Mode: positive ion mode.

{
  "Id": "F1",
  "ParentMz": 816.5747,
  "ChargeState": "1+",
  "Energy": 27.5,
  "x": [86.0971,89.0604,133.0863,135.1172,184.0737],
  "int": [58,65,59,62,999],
  "ann": ["C5H12N+","","","C10H15+","C5H15NO4P+"]
}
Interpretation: Likely the lipid PC 36:3;O2 (C44H82NO10P, [M+H]+). It comes off at 6.9 min.

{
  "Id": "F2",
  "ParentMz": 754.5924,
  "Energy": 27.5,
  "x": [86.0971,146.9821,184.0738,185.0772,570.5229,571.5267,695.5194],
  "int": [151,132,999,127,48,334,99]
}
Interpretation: Ion formula probably C41H83N2NaO6P+. What was isolated is the M+1 isotope of that ion. It comes off at 11.5 min.

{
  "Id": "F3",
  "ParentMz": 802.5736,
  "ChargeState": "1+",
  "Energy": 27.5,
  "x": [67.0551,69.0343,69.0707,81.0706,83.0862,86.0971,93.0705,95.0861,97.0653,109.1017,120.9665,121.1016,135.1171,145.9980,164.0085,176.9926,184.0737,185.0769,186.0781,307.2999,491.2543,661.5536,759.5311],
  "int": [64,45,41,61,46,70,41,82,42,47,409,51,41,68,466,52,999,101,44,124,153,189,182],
  "ann": ["C5H7+","C4H5O+","C5H9+","C6H9+","C6H11+","C5H12N+","C7H9+","C7H11+","C6H9O+","C8H13+","","C9H13+","C10H15+","C2H6NNaO3P+","C2H8NNaO4P+","C3H7NaO5P+","","","","C21H39O+","C25H41NaO6P+","C43H74NaO3+","C43H77NaO7P+ (loss of C2H5N)"]
}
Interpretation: Ion formula probably C45H82NNaO7P+. It comes off at 13.2 min.

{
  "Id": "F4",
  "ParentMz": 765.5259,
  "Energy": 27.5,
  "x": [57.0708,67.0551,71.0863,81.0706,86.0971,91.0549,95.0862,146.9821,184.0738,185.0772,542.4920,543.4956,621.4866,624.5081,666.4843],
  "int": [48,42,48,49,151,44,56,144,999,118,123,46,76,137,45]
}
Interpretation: Ion formula probably C43H75NO8P+. Class: Glycerophospholipids. What was isolated is the M+1 isotope of that ion. The spectrum may be mixed. It comes off at 9.7 min.

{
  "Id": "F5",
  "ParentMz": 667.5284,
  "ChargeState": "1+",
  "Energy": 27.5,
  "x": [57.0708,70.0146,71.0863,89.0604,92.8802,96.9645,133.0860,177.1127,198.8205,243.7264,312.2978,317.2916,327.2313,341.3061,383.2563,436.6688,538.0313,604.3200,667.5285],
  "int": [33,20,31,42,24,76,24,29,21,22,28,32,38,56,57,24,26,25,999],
  "ann": ["C4H9+","","C5H11+","","","","","","","","","","C20H32NaO2+","C21H41O3+","C23H36NaO3+","","","","C41H72NaO5+ precursor"]
}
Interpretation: The ion is C41H72NaO5+. A better scan would help confirm this. It comes off at 13.7 min.

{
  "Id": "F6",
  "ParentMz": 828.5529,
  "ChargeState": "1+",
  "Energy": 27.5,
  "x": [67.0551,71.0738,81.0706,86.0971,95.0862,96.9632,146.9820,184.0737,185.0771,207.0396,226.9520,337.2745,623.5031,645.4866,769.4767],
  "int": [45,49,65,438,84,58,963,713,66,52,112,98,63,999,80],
  "ann": ["C5H7+","","C6H9+","C5H12N+","C7H11+","","C2H5NaO4P+","","","C5H13NaO5P+","","C21H37O3+","","",""]
}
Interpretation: Likely formula C46H80NO8P ([M+Na]+, ion C46H80NNaO8P+). It comes off at 8.8 min.

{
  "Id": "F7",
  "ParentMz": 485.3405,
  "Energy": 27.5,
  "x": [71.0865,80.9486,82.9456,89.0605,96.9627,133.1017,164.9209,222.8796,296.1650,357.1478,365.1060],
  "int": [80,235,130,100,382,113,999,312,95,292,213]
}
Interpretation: Fragments with one fitting formula: 133.1017 C10H13+, 89.0605 C4H9O2+. The spectrum may be mixed. It comes off at 7.7 min.

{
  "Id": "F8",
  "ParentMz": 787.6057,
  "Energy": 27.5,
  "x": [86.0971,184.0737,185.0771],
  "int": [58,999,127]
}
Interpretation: The ion is C44H85NO8P+. What was isolated is the M+1 isotope of that ion. It comes off at 12.7 min.

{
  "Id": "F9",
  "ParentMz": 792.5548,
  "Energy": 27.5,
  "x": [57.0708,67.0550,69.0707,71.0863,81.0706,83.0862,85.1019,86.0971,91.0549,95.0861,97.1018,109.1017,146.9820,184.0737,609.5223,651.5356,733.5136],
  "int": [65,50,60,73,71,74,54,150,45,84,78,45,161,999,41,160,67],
  "ann": ["C4H9+","C5H7+","C5H9+","C5H11+","C6H9+","C6H11+","C6H13+","C5H12N+","C7H7+","C7H11+","C7H13+","C8H13+","","C5H15NO4P+","","C43H71O4+",""]
}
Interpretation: Ion formula probably C45H79NO8P+. The spectrum may be mixed. It comes off at 11.2 min.

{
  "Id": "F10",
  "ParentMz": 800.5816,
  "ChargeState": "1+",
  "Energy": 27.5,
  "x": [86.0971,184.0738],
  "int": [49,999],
  "ann": ["C5H12N+","C5H15NO4P+"]
}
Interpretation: Tentatively the lipid PC 36:3;O (C44H82NO9P, [M+H]+). It comes off at 7.8 min.

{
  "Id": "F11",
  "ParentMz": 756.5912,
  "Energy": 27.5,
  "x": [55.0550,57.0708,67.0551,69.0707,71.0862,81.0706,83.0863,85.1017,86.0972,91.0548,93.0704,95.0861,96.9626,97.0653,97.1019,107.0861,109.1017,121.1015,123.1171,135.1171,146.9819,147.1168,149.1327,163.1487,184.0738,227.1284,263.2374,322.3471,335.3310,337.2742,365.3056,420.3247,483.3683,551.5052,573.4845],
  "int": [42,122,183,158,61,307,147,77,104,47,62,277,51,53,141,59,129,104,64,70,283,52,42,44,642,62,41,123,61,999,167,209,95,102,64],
  "ann": ["C4H7+","C4H9+","C5H7+","C5H9+","C5H11+","C6H9+","C6H11+","C6H13+","C5H12N+","C7H7+","C7H9+","C7H11+","","C6H9O+","C7H13+","C8H11+","C8H13+","C9H13+","C9H15+","C10H15+","","C11H15+","C11H17+","C12H19+","C5H15NO4P+","C12H19O4+","C18H31O+","C22H44N+","C23H43O+","C21H37O3+","C23H41O3+","C22H47NO4P+","","C35H67O4+",""]
}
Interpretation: The ion is C43H83NO7P+. A better scan would help confirm this. It comes off at 14.0 min.

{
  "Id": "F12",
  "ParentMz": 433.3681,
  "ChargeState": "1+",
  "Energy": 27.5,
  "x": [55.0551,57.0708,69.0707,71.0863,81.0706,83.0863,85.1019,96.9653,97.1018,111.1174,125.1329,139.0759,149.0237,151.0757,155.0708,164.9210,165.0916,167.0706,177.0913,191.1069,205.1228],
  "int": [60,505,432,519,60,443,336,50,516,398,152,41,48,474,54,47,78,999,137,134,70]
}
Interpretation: Fragments with one fitting formula: 165.0916 C10H13O2+, 155.0708 C8H11O3+, 125.1329 C9H17+, 111.1174 C8H15+, 97.1018 C7H13+, 85.1019 C6H13+, 83.0863 C6H11+, 81.0706 C6H9+. It comes off at 9.5 min.

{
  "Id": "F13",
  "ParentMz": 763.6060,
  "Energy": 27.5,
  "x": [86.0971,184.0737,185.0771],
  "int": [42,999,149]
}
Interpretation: Likely the lipid PC 34:0 (C42H84NO8P, [M+H]+). What was isolated is the M+1 isotope of that ion. It comes off at 13.2 min.

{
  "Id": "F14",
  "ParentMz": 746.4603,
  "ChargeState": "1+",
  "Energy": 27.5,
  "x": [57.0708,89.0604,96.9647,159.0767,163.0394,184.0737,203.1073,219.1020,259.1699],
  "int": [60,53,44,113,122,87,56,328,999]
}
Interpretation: Formula candidates: C40H64N3O10+ (score 0.21, explains 86%). Fragments with one fitting formula: 159.0767 C6H11N2O3+, 89.0604 C4H9O2+. It comes off at 7.2 min.

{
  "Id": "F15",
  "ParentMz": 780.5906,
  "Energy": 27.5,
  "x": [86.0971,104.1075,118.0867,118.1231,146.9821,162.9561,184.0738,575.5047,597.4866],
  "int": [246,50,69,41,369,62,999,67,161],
  "ann": ["C5H12N+","C5H14NO+","C5H12NO2+","C6H16NO+","","","C5H15NO4P+","C37H67O4+","C32H70O7P+"]
}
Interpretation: Likely formula C45H82NO7P ([M+H]+, ion C45H83NO7P+). Class: Glycerophospholipids. The spectrum may be mixed. It comes off at 10.8 min.

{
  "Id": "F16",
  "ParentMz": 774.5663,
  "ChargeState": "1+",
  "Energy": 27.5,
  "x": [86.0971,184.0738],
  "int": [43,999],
  "ann": ["C5H12N+","C5H15NO4P+"]
}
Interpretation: Likely the lipid PC 34:2;O (C42H80NO9P, [M+H]+). It comes off at 7.4 min.

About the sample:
Organism: Homo sapiens
Mass spectrometer: Thermo Q Exactive Orbitrap
Preparation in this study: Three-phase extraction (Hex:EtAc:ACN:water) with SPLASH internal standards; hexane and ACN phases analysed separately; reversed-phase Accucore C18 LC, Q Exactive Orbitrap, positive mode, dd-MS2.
Clinical group: healthy
Extract: acetonitrile phase (polar lipids)
Material: adipose tissue
Run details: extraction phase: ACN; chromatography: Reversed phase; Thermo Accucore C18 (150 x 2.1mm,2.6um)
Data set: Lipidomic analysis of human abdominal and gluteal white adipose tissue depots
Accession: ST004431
